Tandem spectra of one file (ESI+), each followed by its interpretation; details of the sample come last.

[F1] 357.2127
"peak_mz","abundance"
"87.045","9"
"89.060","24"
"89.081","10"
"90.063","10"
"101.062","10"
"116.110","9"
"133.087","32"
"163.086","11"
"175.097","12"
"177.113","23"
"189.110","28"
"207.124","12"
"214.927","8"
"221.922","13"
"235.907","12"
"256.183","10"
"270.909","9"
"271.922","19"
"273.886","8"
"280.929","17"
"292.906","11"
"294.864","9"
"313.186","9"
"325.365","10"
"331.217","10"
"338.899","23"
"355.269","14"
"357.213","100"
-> Tentative composition C15H33O9+. This scan alone may not settle the call. Elutes at 2.2 min.

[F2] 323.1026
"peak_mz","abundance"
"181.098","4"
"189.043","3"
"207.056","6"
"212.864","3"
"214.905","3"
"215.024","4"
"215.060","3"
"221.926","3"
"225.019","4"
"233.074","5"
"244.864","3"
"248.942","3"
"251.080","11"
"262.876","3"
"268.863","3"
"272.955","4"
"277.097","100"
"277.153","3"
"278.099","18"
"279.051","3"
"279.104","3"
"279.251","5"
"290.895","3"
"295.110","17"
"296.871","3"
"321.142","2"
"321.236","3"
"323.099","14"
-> Tentative composition C18H15N2O4+. This scan alone may not settle the call. Elutes at 1.7 min.
Fragment ions: 207.056 = C13H7N2O+ (loss of C5H8O3); 233.074 = C15H9N2O+ (loss of C3H6O3); 251.080 = C15H11N2O2+ (loss of C3H4O2); 277.097 = C17H13N2O2+ (loss of CH2O2); 295.110 = C17H15N2O3+ (loss of CO)
Possible structures for C18H14N2O4 [M+H]+ (probability): CC(C(=O)O)N1C(=O)c2ccccc2N2C(=O)c3ccccc3C21 (in silico): 12%; something else: 88%

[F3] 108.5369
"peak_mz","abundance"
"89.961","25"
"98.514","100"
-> Reads as inorganic or metal-containing ion. This scan alone may not settle the call. Elutes at 2.1 min.

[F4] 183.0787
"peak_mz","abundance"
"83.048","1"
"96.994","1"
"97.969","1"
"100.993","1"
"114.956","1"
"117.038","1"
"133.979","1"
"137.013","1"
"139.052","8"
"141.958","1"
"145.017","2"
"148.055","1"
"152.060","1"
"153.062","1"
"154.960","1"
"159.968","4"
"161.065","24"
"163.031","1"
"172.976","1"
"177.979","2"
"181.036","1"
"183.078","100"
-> Reads as inorganic or metal-containing ion. This scan alone may not settle the call. Elutes at 2.3 min.

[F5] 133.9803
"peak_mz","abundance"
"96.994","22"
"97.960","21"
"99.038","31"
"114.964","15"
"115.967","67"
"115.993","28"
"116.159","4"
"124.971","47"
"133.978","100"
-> Reads as inorganic or metal-containing ion. Elutes at 1.7 min.

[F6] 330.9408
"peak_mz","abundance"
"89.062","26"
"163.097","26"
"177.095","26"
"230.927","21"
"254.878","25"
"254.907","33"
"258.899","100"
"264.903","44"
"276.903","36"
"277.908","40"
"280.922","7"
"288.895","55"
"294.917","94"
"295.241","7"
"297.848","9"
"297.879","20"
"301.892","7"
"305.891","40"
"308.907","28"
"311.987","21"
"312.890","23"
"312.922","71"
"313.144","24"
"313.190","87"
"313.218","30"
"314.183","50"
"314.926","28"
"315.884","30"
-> Losses from the precursor: 2 H2O to 294.917, C3H6 to 288.895. No confident formula. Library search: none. Elutes at 1.8 min.

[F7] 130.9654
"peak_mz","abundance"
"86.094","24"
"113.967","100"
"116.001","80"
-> Reads as inorganic or metal-containing ion. This scan alone may not settle the call. Elutes at 1.6 min.

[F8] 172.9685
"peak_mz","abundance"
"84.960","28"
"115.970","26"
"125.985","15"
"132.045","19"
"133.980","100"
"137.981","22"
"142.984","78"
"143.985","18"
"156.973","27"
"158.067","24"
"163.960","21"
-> Reads as inorganic or metal-containing ion. This scan alone may not settle the call. Elutes at 2.1 min.

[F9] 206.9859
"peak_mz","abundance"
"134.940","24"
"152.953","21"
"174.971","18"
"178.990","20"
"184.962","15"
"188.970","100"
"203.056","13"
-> Reads as inorganic or metal-containing ion. This scan alone may not settle the call. Elutes at 1.7 min.

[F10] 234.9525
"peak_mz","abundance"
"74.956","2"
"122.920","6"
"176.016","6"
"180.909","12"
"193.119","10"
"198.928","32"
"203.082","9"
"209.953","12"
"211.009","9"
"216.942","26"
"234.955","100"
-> Reads as inorganic or metal-containing ion. This scan alone may not settle the call. Elutes at 1.9 min.

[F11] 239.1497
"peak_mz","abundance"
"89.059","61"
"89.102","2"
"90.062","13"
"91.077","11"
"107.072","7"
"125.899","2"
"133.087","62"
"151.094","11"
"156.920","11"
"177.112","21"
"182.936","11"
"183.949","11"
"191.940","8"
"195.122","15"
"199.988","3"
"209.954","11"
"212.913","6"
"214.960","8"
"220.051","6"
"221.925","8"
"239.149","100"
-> Likely pentaethylene glycol, OCCOCCOCCOCCOCCO (C10H22O6, [M+H]+). Likely class: Organooxygen compounds. This scan alone may not settle the call. Elutes at 1.7 min.
Fragment ions: 89.059 = C4H9O2+ (loss of C6H14O4); 91.077 = C4H11O2+ (loss of C6H12O4); 107.072 = C4H11O3+ (loss of C6H12O3); 133.087 = C6H13O3+ (loss of C4H10O3); 177.112 = C8H17O4+ (loss of C2H6O2); 195.122 = C8H19O5+ (loss of C2H4O); 239.149 = C10H23O6+ precursor
Possible structures for C10H22O6 [M+H]+ (probability): pentaethylene glycol, OCCOCCOCCOCCOCCO: 83%; something else: 17%

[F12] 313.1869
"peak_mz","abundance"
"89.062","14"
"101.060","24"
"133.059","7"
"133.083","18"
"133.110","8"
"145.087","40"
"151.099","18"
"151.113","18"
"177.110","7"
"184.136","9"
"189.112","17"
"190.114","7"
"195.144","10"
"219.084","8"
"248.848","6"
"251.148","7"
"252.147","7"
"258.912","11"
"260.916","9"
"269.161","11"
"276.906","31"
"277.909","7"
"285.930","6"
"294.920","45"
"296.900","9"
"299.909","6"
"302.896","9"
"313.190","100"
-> The ion is C13H29O8+. This scan alone may not settle the call. Elutes at 2.0 min.

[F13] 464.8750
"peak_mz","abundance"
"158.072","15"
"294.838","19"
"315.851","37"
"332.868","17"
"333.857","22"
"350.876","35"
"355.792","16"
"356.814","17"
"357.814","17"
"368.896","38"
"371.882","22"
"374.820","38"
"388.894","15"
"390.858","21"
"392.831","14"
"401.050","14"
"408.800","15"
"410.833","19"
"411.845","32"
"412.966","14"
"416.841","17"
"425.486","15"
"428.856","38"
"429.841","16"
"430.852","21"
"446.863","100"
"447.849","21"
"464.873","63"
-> Losses from the precursor: NH3 to 447.849, H2O to 446.863, H2O + NH3 to 429.841, 2 H2O to 428.856. No confident formula. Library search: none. Elutes at 2.1 min.

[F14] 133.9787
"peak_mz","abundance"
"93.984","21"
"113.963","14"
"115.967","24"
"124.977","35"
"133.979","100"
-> Reads as inorganic or metal-containing ion. This scan alone may not settle the call. Elutes at 1.7 min.

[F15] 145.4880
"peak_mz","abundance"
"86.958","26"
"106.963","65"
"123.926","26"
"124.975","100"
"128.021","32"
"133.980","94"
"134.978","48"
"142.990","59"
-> Reads as inorganic or metal-containing ion. Elutes at 1.9 min.

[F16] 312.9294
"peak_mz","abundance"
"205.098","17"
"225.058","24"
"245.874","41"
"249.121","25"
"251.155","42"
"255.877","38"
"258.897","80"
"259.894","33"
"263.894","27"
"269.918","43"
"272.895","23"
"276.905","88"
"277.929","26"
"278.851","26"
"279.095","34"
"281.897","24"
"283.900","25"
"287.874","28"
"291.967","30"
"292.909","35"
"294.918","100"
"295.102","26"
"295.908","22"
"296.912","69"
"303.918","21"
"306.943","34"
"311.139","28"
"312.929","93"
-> Reads as inorganic or metal-containing ion. This scan alone may not settle the call. Elutes at 1.7 min.

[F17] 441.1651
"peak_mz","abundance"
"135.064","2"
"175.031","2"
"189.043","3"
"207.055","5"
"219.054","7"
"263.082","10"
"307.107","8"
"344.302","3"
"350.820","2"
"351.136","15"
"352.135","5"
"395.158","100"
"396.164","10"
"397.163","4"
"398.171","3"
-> Losses from the precursor: CH2O2 to 395.158. Candidate ion formulas, none certain: C23H25N2O7+, score 0.58. If right, neutral C23H24N2O7, [M+H]+. Under C23H25N2O7+: fragments: 395.158 C22H23N2O5+, 352.135 C17H22NO7+, 351.136 C20H19N2O4+, 307.107 C18H15N2O3+, 263.082 C16H11N2O2+, 207.055 C13H7N2O+. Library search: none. Elutes at 2.2 min.

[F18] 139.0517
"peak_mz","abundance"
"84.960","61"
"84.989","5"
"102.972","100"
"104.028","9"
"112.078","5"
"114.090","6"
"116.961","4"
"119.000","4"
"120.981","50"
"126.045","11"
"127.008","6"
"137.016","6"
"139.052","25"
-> Reads as inorganic or metal-containing ion. Elutes at 1.8 min.

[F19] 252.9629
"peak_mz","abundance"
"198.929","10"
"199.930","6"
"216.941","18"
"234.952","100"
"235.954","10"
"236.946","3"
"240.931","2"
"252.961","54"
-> Reads as inorganic or metal-containing ion. Elutes at 1.9 min.

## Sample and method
Sample origin: Homo sapiens
MS platform: maXis
Material: facial skin swab
Method: C18 reverse phase, ESI positive, maXis
Clinical group: healthy
Extract: ethanol-water 1:1
Project: Shiseido skin samples
Tags: skin, beauty products
Accession: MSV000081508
